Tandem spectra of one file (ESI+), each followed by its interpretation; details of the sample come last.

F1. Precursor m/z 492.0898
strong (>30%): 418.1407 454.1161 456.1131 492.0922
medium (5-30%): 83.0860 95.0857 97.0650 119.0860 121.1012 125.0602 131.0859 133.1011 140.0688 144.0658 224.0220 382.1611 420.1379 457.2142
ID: Low-mass fragments fit 144.0658 C6H10NO3+, 119.0860 C9H11+, 97.0650 C6H9O+, 95.0857 C7H11+, 83.0860 C6H11+. Eluted at 9.8 min.

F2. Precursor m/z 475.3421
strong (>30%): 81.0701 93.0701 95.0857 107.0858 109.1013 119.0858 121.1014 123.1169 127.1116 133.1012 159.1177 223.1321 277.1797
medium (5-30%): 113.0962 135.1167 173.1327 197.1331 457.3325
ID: Low-mass fragments fit 119.0858 C9H11+, 109.1013 C8H13+, 107.0858 C8H11+, 95.0857 C7H11+, 81.0701 C6H9+. Eluted at 9.9 min.

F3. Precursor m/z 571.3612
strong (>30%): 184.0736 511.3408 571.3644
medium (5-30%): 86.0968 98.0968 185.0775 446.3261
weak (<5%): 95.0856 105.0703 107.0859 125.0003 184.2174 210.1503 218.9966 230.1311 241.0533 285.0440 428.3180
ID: Low-mass fragments fit 98.0968 C6H12N+, 86.0968 C5H12N+. Eluted at 10.0 min.

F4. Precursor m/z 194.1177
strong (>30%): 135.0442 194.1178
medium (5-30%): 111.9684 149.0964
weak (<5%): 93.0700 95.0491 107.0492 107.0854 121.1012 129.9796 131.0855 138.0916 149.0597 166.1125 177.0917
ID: Low-mass fragments fit 149.0964 C10H13O+, 121.1012 C9H13+, 107.0492 C7H7O+, 95.0491 C6H7O+, 93.0700 C7H9+. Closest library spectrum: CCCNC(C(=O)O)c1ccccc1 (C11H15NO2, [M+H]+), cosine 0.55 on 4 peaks; too weak to name it. Eluted at 10.1 min.

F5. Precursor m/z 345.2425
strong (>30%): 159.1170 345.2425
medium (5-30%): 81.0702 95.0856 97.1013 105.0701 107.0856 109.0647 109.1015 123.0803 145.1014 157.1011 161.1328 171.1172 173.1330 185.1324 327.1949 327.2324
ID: Low-mass fragments fit 109.1015 C8H13+, 107.0856 C8H11+, 97.1013 C7H13+, 95.0856 C7H11+, 81.0702 C6H9+. Eluted at 10.2 min.

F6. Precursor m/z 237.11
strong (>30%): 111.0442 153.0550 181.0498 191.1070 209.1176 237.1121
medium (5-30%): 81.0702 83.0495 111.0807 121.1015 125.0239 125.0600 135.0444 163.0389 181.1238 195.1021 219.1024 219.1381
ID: Low-mass fragments fit 125.0600 C7H9O2+, 121.1015 C9H13+, 111.0807 C7H11O+, 111.0442 C6H7O2+, 83.0495 C5H7O+. Eluted at 10.4 min.

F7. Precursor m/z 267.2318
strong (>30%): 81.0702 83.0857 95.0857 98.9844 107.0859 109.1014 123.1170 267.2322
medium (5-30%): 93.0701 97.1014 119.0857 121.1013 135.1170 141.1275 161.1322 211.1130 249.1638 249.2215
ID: Low-mass fragments fit 109.1014 C8H13+, 107.0859 C8H11+, 95.0857 C7H11+, 83.0857 C6H11+, 81.0702 C6H9+. Eluted at 10.5 min.

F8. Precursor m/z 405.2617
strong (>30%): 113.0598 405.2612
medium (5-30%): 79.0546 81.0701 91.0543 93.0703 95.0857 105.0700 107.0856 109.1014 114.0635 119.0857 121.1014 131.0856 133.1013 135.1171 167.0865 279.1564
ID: Low-mass fragments fit 113.0598 C6H9O2+, 109.1014 C8H13+, 105.0700 C8H9+, 91.0543 C7H7+, 79.0546 C6H7+. Commonly read as 91.0543 (benzyl or tropylium), though other structures fit. Eluted at 10.6 min.

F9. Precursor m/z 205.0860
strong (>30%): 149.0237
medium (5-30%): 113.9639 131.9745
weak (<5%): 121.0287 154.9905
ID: Unassigned. Eluted at 10.6 min.

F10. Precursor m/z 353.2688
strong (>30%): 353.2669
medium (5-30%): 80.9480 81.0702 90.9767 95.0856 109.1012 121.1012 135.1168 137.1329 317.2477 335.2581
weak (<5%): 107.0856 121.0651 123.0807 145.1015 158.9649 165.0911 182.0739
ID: Low-mass fragments fit 137.1329 C10H17+, 135.1168 C10H15+, 121.1012 C9H13+, 109.1012 C8H13+, 95.0856 C7H11+. Eluted at 10.8 min.

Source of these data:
Source given for the study: environmental samples
Instrument: Q Exactive
Preparation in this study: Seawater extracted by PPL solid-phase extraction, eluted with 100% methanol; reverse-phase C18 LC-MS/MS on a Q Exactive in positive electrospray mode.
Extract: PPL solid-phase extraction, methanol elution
Material: seawater dissolved organic matter
Method: C18 reverse phase, positive ESI, Q Exactive
Latitude and longitude as deposited: 34.85 N, 121.49 W
Dataset: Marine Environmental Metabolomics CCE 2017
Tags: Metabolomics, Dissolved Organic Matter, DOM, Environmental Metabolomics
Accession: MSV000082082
